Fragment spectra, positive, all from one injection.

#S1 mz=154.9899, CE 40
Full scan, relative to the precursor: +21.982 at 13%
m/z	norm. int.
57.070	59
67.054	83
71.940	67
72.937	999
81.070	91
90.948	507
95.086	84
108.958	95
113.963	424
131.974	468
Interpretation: Likely inorganic or metal-containing ion. (p = 0.80). Retention time: 10.6 min.

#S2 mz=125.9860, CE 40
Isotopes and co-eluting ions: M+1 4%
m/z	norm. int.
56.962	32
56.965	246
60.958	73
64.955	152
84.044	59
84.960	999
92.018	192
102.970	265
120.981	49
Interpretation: Likely inorganic or metal-containing ion. (p = 0.80). Retention time: 10.6 min.

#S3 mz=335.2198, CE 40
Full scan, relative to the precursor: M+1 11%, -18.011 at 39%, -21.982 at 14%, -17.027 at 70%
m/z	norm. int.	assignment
55.054	778	C4H7+
71.086	922	C5H11+
92.084	999
117.070	828	C9H9+
330.925	973
Interpretation: Best ion formula, uncertain: C20H31O4+. A better scan would help confirm this. (p = 0.87). Retention time: 10.6 min.

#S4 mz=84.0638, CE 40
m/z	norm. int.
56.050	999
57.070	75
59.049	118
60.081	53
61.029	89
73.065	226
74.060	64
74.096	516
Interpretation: The ion is C4H7N2+. The selected precursor is its M+1 isotope peak. (p = 0.96) The spectrum may be mixed. Retention time: 10.6 min.

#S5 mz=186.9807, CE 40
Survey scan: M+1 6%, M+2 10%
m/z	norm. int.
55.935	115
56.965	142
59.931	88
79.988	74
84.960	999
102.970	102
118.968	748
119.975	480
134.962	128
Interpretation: Likely inorganic or metal-containing ion. A better scan would help confirm this. (p = 0.78). Retention time: 10.6 min.

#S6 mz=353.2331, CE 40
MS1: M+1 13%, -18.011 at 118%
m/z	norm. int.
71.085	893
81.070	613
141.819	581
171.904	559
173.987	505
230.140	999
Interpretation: The ion is C20H33O5+. A better scan would help confirm this. Much of the strong signal is not assigned to this ion. Retention time: 10.6 min.

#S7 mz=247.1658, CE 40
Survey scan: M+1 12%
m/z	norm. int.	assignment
57.046	28
65.984	35
124.087	999	C6H10N3+
130.170	34
146.122	30
148.087	48	C8H10N3+ (loss of C4H9N3)
148.979	32
188.854	33
Interpretation: The ion is C12H19N6+. A better scan would help confirm this. (p = 0.96). Retention time: 10.6 min.

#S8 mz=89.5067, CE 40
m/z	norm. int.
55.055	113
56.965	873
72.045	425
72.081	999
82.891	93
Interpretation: No formula scored well. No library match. Retention time: 10.6 min.

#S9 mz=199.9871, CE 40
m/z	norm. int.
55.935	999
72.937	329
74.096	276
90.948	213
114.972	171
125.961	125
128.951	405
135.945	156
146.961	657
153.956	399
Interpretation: Likely inorganic or metal-containing ion. (p = 0.80). Retention time: 10.6 min.

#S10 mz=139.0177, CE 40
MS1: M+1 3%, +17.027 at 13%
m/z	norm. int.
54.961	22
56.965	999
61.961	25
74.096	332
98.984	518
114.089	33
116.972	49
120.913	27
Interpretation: Likely inorganic or metal-containing ion. (p = 0.80). Retention time: 10.7 min.

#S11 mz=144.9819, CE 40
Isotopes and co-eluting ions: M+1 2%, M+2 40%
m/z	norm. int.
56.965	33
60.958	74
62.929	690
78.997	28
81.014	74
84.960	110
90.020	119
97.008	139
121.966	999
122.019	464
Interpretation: Likely inorganic or metal-containing ion. A better scan would help confirm this. (p = 0.78). Retention time: 10.7 min.

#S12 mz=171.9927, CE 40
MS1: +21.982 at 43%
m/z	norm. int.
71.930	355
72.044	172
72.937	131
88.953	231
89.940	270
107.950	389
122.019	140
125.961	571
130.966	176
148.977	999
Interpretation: Likely inorganic or metal-containing ion. (p = 0.80). Retention time: 10.7 min.

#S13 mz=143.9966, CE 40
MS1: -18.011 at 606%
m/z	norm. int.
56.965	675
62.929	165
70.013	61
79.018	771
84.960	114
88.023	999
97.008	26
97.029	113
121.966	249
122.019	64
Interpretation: No formula scored well. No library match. Retention time: 10.7 min.

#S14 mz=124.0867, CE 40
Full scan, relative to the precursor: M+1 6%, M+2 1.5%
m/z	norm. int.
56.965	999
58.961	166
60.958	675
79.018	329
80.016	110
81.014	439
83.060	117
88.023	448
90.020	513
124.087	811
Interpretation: The ion is C6H10N3+. May be an in-source fragment. Much of the strong signal is not assigned to this ion. Retention time: 10.7 min.

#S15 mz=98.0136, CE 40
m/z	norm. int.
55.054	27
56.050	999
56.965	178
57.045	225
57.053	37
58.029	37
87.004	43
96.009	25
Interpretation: No formula scored well. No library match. The spectrum may be mixed. Retention time: 10.7 min.

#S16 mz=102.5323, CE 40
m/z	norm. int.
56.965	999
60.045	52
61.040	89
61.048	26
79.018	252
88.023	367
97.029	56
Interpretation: No formula scored well. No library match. The spectrum may be mixed. Retention time: 10.7 min.

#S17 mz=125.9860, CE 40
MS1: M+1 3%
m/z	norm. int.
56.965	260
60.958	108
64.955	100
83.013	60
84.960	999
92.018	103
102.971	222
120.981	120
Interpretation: Likely inorganic or metal-containing ion. (p = 0.80). Retention time: 10.8 min.

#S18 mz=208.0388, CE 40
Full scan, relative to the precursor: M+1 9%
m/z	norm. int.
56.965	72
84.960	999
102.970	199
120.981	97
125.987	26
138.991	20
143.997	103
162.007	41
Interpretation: Likely inorganic or metal-containing ion. (p = 0.80). Retention time: 10.8 min.

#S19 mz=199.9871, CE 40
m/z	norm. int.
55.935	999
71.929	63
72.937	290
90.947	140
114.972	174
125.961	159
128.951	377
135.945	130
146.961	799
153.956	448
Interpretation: Likely inorganic or metal-containing ion. (p = 0.80). Retention time: 10.8 min.

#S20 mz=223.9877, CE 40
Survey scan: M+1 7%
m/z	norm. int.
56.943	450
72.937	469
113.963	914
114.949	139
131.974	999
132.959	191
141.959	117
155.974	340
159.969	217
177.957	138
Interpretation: Likely inorganic or metal-containing ion. (p = 0.80). Retention time: 10.8 min.

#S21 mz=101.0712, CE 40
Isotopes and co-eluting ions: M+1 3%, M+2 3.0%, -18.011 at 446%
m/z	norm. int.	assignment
56.965	339
59.061	191	C2H7N2+ (loss of C2H2O)
60.045	999	C2H6NO+ (loss of C2H3N)
61.040	30
79.018	107
88.023	175
Interpretation: Best ion formula, uncertain: C4H9N2O+. (p = 0.88). Retention time: 10.8 min.

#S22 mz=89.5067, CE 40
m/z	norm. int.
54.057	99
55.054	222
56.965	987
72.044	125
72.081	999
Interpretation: No formula scored well. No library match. Retention time: 10.8 min.

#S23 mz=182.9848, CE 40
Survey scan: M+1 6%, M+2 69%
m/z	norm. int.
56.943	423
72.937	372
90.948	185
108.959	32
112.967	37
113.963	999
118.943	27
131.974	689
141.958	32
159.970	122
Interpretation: Likely inorganic or metal-containing ion. (p = 0.80). Retention time: 10.8 min.

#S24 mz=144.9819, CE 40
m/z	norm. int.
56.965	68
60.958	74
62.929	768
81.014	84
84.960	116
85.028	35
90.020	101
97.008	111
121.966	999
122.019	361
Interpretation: Likely inorganic or metal-containing ion. (p = 0.80). Retention time: 10.9 min.

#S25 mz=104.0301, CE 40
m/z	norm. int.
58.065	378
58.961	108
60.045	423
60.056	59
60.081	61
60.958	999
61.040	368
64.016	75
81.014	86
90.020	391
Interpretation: No formula scored well. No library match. Retention time: 10.9 min.

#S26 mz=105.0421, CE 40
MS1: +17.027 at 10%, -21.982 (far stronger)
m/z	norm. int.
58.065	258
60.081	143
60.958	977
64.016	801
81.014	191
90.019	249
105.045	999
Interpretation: No formula scored well. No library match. Retention time: 10.9 min.

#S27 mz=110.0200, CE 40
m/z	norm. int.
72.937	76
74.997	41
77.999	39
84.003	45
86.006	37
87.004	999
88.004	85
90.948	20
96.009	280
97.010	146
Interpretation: Probably not a sample metabolite as such: magnesium adduct ion, MgC2H4N3O+. A better scan would help confirm this. (p = 0.90). Retention time: 10.9 min.

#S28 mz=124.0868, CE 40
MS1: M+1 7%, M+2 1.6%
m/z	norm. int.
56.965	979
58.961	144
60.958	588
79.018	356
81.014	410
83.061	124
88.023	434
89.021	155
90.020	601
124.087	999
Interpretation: Best ion formula, uncertain: C6H10N3+. This ion alone may not settle the call. Much of the strong signal is not assigned to this ion. Retention time: 10.9 min.

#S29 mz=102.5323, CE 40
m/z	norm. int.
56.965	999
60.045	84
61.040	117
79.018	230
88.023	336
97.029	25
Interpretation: No formula scored well. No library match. The spectrum may be mixed. Retention time: 10.9 min.

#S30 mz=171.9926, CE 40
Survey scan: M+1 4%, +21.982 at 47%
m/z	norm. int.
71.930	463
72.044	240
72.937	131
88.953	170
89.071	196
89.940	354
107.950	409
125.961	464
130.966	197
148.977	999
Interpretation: Likely inorganic or metal-containing ion. (p = 0.80). Retention time: 10.9 min.

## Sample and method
Sample origin: Canis lupus familiaris
Instrument: Thermo Q Exactive Orbitrap
Sample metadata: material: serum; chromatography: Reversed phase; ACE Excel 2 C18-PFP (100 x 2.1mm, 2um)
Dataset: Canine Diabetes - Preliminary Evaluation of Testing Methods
